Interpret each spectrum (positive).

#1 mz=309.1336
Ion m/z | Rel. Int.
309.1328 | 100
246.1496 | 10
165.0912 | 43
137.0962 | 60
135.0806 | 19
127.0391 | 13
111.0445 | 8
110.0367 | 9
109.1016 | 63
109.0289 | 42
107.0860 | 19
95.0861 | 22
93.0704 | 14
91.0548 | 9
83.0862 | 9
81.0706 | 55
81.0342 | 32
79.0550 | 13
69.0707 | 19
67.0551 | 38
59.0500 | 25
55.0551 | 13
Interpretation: C16H21O6+; most likely C16H20O6 as [M+H]+. No structure assigned. Collision energy 27.5.
Fragment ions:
  55.0551 C4H7+
  59.0500 C3H7O+
  67.0551 C5H7+
  69.0707 C5H9+
  79.0550 C6H7+
  81.0342 C5H5O+
  81.0706 C6H9+
  83.0862 C6H11+
  91.0548 C7H7+
  93.0704 C7H9+
  95.0861 C7H11+
  107.0860 C8H11+
  109.0289 C6H5O2+
  109.1016 C8H13+
  110.0367 C6H6O2+•
  111.0445 C6H7O2+ (C10H14O4 lost)
  127.0391 C6H7O3+ (C10H14O3 lost)
  135.0806 C9H11O+ (C7H10O5 lost)
  137.0962 C9H13O+ (C7H8O5 lost)
  165.0912 C10H13O2+ (C6H8O4 lost)
  309.1328 C16H21O6+ (precursor)

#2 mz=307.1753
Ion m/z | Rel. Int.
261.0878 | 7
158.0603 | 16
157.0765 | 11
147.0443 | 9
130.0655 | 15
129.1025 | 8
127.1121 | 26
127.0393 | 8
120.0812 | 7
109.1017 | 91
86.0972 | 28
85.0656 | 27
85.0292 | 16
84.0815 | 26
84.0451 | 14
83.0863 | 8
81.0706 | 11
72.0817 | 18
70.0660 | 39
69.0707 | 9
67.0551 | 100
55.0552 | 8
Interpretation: Neutral losses: C6H12O6 to 127.1121. Fragments with one fitting formula: 157.0765 C10H9N2+, 130.0655 C9H8N+, 129.1025 C6H13N2O+, 127.1121 C8H15O+, 120.0812 C8H10N+, 109.1017 C8H13+, 86.0972 C5H12N+, 85.0656 C5H9O+, 84.0815 C5H10N+, 84.0451 C4H6NO+, 83.0863 C6H11+, 81.0706 C6H9+. Collision energy 27.5.

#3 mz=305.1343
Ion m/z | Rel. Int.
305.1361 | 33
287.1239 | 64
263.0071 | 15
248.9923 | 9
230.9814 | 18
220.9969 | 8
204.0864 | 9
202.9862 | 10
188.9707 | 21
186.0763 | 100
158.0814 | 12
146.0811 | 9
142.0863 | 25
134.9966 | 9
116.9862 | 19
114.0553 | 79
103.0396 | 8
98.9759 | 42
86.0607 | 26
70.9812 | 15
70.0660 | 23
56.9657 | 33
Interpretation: [M+H]+ of C12H20N2O7, probably Deoxymugineic acid (DMA), O=C(O)C(O)CCNC(CCN1CCC1C(=O)O)C(=O)O. Collision energy 27.5.
Possible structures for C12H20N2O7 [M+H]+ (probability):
  Deoxymugineic acid (DMA), O=C(O)C(O)CCNC(CCN1CCC1C(=O)O)C(=O)O: 0.71
  other: 0.29
Fragment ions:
  70.0660 C4H8N+
  86.0607 C4H8NO+
  103.0396 C4H7O3+ (piece *CCC(O)C(=O)O)
  114.0553 C5H8NO2+ (piece *CN1CCC1C(=O)O)
  142.0863 C7H12NO2+ (C5H9NO5 lost)
  146.0811 C6H12NO3+ (C6H9NO4 lost)
  158.0814 C7H12NO3+ (C5H9NO4 lost)
  186.0763 C8H12NO4+ (piece *C(CCN1CCC1C(=O)O)C(=O)O)
  204.0864 C8H14NO5+ (piece *CCC(NCCC(O)C(=O)O)C(=O)O)
  287.1239 C12H19N2O6+ (H2O lost)
  305.1361 C12H21N2O7+ (precursor)

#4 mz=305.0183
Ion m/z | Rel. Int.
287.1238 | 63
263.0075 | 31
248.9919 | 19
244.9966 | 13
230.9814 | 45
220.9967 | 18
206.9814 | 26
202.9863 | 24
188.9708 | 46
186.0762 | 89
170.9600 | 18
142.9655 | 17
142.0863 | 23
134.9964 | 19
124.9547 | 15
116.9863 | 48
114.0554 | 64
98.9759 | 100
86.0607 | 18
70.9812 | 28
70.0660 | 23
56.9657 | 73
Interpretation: Reads as calcium adduct ion (CaC9H13O9+). Collision energy 27.5.

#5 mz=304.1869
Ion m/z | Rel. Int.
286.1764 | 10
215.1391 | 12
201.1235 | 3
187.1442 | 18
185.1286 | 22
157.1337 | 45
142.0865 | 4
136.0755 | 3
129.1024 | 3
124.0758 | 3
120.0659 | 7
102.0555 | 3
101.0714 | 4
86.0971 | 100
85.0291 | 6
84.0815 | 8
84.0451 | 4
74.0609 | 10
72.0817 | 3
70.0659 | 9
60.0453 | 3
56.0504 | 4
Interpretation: C13H26N3O5+; most likely C13H25N3O5 as [M+H]+. No structure assigned. Class: Polypeptides. Collision energy 27.5.
Possible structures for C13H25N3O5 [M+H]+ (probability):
  Ile-Ala-Thr, CCC(C)C(N)C(=O)NC(C)C(=O)NC(C(=O)O)C(C)O: 0.23
  Ile-Thr-Ala, CCC(C)C(N)C(=O)NC(C(=O)NC(C)C(=O)O)C(C)O: 0.04
  other: 0.73
Fragment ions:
  70.0659 C4H8N+
  74.0609 C3H8NO+
  84.0815 C5H10N+
  85.0291 C4H5O2+
  86.0971 C5H12N+
  101.0714 C4H9N2O+
  120.0659 C4H10NO3+ (C9H16N2O2 lost)
  157.1337 C8H17N2O+ (C5H9NO4 lost)
  185.1286 C9H17N2O2+ (C4H9NO3 lost)
  187.1442 C9H19N2O2+ (C4H7NO3 lost)
  215.1391 C10H19N2O3+ (C3H7NO2 lost)
  286.1764 C13H24N3O4+ (H2O lost)

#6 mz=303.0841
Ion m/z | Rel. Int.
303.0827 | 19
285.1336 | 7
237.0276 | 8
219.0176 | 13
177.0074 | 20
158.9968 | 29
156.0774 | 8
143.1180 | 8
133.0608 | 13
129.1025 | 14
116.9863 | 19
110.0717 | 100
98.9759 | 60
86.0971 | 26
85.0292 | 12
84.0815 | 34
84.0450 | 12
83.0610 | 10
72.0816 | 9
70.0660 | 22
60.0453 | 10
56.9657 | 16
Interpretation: Fragments with one fitting formula: 156.0774 C6H10N3O2+, 143.1180 C7H15N2O+, 129.1025 C6H13N2O+, 110.0717 C5H8N3+, 86.0971 C5H12N+, 85.0292 C4H5O2+, 84.0815 C5H10N+, 84.0450 C4H6NO+, 83.0610 C4H7N2+. Collision energy 27.5.

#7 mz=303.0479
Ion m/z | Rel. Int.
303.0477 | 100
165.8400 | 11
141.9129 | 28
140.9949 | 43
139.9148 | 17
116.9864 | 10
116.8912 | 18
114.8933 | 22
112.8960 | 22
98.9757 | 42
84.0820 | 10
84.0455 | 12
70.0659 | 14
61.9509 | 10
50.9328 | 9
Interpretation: Reads as inorganic or metal-containing ion. Collision energy 27.5.

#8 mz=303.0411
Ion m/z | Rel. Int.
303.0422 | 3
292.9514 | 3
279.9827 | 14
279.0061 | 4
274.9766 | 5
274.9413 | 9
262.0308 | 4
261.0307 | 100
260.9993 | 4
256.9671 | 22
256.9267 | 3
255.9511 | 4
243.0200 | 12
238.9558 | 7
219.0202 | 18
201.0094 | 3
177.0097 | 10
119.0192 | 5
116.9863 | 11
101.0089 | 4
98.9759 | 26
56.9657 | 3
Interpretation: Neutral losses: C2H2O to 261.0307, C2H4O2 to 243.0200. Ranked ion formulas (unconfirmed): C11H13Cl2N4O2+ (score 0.09, explains 36%). Collision energy 27.5.

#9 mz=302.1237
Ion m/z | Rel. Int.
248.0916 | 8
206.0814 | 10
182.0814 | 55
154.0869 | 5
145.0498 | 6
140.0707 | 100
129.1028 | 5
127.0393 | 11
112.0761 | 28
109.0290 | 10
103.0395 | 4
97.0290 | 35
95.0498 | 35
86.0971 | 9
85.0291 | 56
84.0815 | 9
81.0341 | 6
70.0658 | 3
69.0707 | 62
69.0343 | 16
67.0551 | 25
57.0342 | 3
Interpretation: C13H20NO7+; most likely C13H19NO7 as [M+H]+. No structure assigned. Collision energy 27.5.
Possible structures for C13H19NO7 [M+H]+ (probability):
  CCC1=C(C)C(=O)N(C2OC(CO)C(O)C(O)C2O)C1=O: 0.39
  other: 0.61
Fragment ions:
  67.0551 C5H7+
  69.0343 C4H5O+
  69.0707 C5H9+
  81.0341 C5H5O+
  84.0815 C5H10N+
  85.0291 C4H5O2+
  86.0971 C5H12N+
  95.0498 C6H7O+
  97.0290 C5H5O2+
  109.0290 C6H5O2+ (C7H15NO5 lost)
  112.0761 C6H10NO+ (C7H10O6 lost)
  127.0393 C6H7O3+ (C7H13NO4 lost)
  140.0707 C7H10NO2+ (C6H10O5 lost)
  145.0498 C6H9O4+ (C7H11NO3 lost)
  154.0869 C8H12NO2+ (C5H8O5 lost)
  182.0814 C9H12NO3+ (C4H8O4 lost)
  206.0814 C11H12NO3+ (C2H8O4 lost)
  248.0916 C13H14NO4+ (3 H2O lost)

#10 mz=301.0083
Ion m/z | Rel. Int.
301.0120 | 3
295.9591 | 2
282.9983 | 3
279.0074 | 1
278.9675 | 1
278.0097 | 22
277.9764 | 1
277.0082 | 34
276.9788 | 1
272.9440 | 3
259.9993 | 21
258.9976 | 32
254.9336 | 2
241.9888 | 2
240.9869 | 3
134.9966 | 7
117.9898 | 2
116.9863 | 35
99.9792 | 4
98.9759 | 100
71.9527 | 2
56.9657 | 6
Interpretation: Reads as calcium adduct ion (CaC13H11NO3S+). Collision energy 27.5.

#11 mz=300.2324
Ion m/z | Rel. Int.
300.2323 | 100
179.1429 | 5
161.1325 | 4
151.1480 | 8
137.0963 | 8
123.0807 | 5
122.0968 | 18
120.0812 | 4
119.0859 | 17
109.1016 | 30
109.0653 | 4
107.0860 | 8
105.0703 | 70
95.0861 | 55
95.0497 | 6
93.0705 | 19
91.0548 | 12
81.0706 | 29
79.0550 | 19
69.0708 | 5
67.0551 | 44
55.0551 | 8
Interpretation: C20H30NO+; most likely C20H29NO as [M+H]+. No structure assigned. Collision energy 27.5.
Fragment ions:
  55.0551 C4H7+
  67.0551 C5H7+
  69.0708 C5H9+
  79.0550 C6H7+
  81.0706 C6H9+
  91.0548 C7H7+
  93.0705 C7H9+
  95.0497 C6H7O+
  95.0861 C7H11+
  105.0703 C8H9+ (C12H21NO lost)
  107.0860 C8H11+ (C12H19NO lost)
  109.0653 C7H9O+ (C13H21N lost)
  109.1016 C8H13+ (C12H17NO lost)
  119.0859 C9H11+ (C11H19NO lost)
  120.0812 C8H10N+ (C12H20O lost)
  122.0968 C8H12N+ (C12H18O lost)
  123.0807 C8H11O+ (C12H19N lost)
  137.0963 C9H13O+ (C11H17N lost)
  151.1480 C11H19+ (C9H11NO lost)
  161.1325 C12H17+ (C8H13NO lost)
  179.1429 C12H19O+ (C8H11N lost)
  300.2323 C20H30NO+ (precursor)

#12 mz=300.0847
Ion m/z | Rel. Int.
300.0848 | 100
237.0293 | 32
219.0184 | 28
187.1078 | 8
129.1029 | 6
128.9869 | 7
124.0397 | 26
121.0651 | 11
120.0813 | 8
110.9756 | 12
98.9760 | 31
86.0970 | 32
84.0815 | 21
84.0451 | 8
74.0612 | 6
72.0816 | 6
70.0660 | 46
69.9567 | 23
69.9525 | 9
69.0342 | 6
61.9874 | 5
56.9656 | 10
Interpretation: Fragments with one fitting formula: 129.1029 C6H13N2O+, 124.0397 C6H6NO2+, 121.0651 C8H9O+, 120.0813 C8H10N+, 86.0970 C5H12N+, 84.0815 C5H10N+, 84.0451 C4H6NO+, 69.0342 C4H5O+. Collision energy 27.5.

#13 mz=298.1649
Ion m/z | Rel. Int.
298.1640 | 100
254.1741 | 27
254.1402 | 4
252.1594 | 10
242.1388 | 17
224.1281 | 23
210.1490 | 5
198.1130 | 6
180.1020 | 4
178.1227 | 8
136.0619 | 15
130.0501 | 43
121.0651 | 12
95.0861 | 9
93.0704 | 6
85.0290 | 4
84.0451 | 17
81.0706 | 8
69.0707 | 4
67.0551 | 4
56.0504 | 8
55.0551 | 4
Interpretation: Neutral losses: CH2O2 to 252.1594, C8H13NO5 to 95.0861. Fragments with one fitting formula: 136.0619 C5H6N5+, 130.0501 C5H8NO3+, 121.0651 C8H9O+, 95.0861 C7H11+, 93.0704 C7H9+, 85.0290 C4H5O2+, 84.0451 C4H6NO+, 81.0706 C6H9+. Collision energy 27.5.

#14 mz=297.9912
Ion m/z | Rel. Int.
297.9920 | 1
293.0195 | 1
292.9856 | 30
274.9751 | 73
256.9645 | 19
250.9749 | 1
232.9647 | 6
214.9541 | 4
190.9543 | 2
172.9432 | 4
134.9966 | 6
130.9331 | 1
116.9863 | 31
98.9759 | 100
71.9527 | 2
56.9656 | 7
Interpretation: Reads as inorganic or metal-containing ion. Collision energy 27.5.

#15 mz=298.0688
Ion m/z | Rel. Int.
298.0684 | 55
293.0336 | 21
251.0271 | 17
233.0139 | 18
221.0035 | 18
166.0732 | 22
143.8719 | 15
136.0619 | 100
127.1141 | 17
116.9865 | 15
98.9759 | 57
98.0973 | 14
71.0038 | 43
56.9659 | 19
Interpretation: Fragments with one fitting formula: 166.0732 C6H8N5O+, 136.0619 C5H6N5+, 98.0973 C6H12N+. Collision energy 27.5.

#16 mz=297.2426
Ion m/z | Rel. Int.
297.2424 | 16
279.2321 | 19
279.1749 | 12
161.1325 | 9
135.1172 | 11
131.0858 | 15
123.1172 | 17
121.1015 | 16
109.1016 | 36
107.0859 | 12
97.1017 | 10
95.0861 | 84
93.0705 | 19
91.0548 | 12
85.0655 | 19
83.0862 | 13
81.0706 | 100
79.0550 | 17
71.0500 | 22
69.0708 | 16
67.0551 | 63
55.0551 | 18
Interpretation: A weak lead: FA 18:1;O2, C18H34O4, [M+H-H2O]+. Collision energy 27.5.
Fragment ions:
  55.0551 C4H7+
  67.0551 C5H7+
  69.0708 C5H9+
  71.0500 C4H7O+
  79.0550 C6H7+
  81.0706 C6H9+
  83.0862 C6H11+
  85.0655 C5H9O+
  91.0548 C7H7+
  93.0705 C7H9+
  95.0861 C7H11+
  97.1017 C7H13+
  107.0859 C8H11+ (C10H22O3 lost)
  109.1016 C8H13+ (C10H20O3 lost)
  121.1015 C9H13+ (C9H20O3 lost)
  123.1172 C9H15+ (C9H18O3 lost)
  131.0858 C10H11+ (C8H22O3 lost)
  135.1172 C10H15+ (C8H18O3 lost)
  161.1325 C12H17+ (C6H16O3 lost)
  279.2321 C18H31O2+ (H2O lost)
  297.2424 C18H33O3+ (precursor)

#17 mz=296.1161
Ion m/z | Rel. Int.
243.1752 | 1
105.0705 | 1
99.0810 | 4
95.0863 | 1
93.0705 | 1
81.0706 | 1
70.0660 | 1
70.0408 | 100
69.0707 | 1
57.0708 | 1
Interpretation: Best ion formula, uncertain: C11H22NO6S+. The call may need more than this one scan. Collision energy 27.5.
Fragment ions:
  99.0810 C6H11O+ (C5H11NO5S lost)

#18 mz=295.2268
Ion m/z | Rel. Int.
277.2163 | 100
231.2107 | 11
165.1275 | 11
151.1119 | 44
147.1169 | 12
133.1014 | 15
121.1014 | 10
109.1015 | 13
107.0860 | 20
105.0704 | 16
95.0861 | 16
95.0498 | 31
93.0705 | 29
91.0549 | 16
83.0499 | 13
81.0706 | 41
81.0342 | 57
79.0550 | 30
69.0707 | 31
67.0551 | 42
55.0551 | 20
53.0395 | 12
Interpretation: A weak lead: FA 18:3;O, C18H30O3, [M+H]+. Collision energy 27.5.
Fragment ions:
  53.0395 C4H5+
  55.0551 C4H7+
  67.0551 C5H7+
  69.0707 C5H9+
  79.0550 C6H7+
  81.0342 C5H5O+
  81.0706 C6H9+
  83.0499 C5H7O+
  91.0549 C7H7+
  93.0705 C7H9+
  95.0498 C6H7O+
  95.0861 C7H11+
  105.0704 C8H9+ (C10H22O3 lost)
  107.0860 C8H11+ (C10H20O3 lost)
  109.1015 C8H13+ (C10H18O3 lost)
  121.1014 C9H13+ (C9H18O3 lost)
  133.1014 C10H13+ (C8H18O3 lost)
  147.1169 C11H15+ (C7H16O3 lost)
  151.1119 C10H15O+ (C8H16O2 lost)
  165.1275 C11H17O+ (C7H14O2 lost)
  231.2107 C17H27+ (CH2O2 + H2O lost)
  277.2163 C18H29O2+ (H2O lost)

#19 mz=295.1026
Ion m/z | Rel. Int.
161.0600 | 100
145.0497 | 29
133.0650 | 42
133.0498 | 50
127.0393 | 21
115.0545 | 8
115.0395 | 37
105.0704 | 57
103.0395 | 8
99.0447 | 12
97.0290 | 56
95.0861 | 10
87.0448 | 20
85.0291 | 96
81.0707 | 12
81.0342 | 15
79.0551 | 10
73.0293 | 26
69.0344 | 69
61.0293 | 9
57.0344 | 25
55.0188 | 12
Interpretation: Neutral losses: C6H10O5 to 133.0498, C6H12O6 to 115.0395. Fragments with one fitting formula: 133.0498 C5H9O4+, 127.0393 C6H7O3+, 115.0395 C5H7O3+, 103.0395 C4H7O3+, 99.0447 C5H7O2+, 97.0290 C5H5O2+, 95.0861 C7H11+, 87.0448 C4H7O2+, 85.0291 C4H5O2+, 81.0707 C6H9+, 81.0342 C5H5O+. Collision energy 27.5.

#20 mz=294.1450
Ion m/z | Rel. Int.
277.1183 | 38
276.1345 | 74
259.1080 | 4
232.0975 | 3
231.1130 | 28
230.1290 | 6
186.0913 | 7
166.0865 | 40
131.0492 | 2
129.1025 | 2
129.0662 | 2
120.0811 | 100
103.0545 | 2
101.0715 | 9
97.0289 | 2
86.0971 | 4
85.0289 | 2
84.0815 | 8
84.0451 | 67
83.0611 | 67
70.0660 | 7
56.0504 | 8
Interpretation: [M+H]+ of C14H19N3O4; a weak lead is Gln-Phe, NC(=O)CCC(N)C(=O)NC(Cc1ccccc1)C(=O)O or something close to it. Class: Carboxylic acids and derivatives. Collision energy 27.5.
Possible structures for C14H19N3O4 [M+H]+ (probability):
  Gln-Phe, NC(=O)CCC(N)C(=O)NC(Cc1ccccc1)C(=O)O: 0.70
  other: 0.30
Fragment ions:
  56.0504 C3H6N+
  70.0660 C4H8N+
  83.0611 C4H7N2+
  84.0451 C4H6NO+
  84.0815 C5H10N+
  86.0971 C5H12N+
  101.0715 C4H9N2O+ (C10H11NO3 lost)
  120.0811 C8H10N+ (C6H10N2O4 lost)
  166.0865 C9H12NO2+ (C5H8N2O2 lost)
  186.0913 C12H12NO+ (C2H8N2O3 lost)
  230.1290 C13H16N3O+ (CH2O2 + H2O lost)
  231.1130 C13H15N2O2+ (CH5NO2 lost)
  276.1345 C14H18N3O3+ (H2O lost)
  277.1183 C14H17N2O4+ (NH3 lost)

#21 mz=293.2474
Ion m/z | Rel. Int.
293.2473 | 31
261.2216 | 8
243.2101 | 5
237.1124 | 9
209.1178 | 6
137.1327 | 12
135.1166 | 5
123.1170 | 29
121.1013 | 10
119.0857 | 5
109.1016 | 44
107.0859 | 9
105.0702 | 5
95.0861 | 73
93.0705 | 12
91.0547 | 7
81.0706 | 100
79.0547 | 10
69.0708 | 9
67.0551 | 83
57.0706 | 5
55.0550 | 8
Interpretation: A weak lead: FA 18:3 methyl ester, C19H32O2, [M+H]+. Collision energy 27.5.
Fragment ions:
  55.0550 C4H7+
  57.0706 C4H9+
  67.0551 C5H7+
  69.0708 C5H9+
  79.0547 C6H7+
  81.0706 C6H9+
  91.0547 C7H7+
  93.0705 C7H9+
  95.0861 C7H11+ (C12H22O2 lost)
  105.0702 C8H9+ (C11H24O2 lost)
  107.0859 C8H11+ (C11H22O2 lost)
  109.1016 C8H13+ (C11H20O2 lost)
  119.0857 C9H11+ (C10H22O2 lost)
  121.1013 C9H13+ (C10H20O2 lost)
  123.1170 C9H15+ (C10H18O2 lost)
  135.1166 C10H15+ (C9H18O2 lost)
  137.1327 C10H17+ (C9H16O2 lost)
  261.2216 C18H29O+ (CH4O lost)
  293.2473 C19H33O2+ (precursor)

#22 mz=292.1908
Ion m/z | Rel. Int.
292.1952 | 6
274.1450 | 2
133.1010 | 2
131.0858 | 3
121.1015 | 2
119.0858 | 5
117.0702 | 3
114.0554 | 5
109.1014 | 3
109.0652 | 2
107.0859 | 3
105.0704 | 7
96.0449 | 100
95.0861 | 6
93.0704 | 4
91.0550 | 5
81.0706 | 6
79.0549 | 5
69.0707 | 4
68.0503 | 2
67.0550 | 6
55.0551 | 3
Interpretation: A weak lead: FA 13:3;O amide of 2-pyrrolidinone, C17H25NO3, [M+H]+. Collision energy 27.5.
Fragment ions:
  67.0550 C5H7+
  79.0549 C6H7+
  81.0706 C6H9+
  91.0550 C7H7+
  93.0704 C7H9+ (C10H17NO3 lost)
  95.0861 C7H11+ (C10H15NO3 lost)
  96.0449 C5H6NO+ (C12H20O2 lost)
  105.0704 C8H9+ (C9H17NO3 lost)
  114.0554 C5H8NO2+ (C12H18O lost)
  119.0858 C9H11+ (C8H15NO3 lost)
  292.1952 C17H26NO3+ (precursor)

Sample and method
Species named by the depositors: Sedum alfredii
Instrument: Q Exactive
Data set: Reference metabolome of Sedum alfredii, several tissues, redundant spectra removed
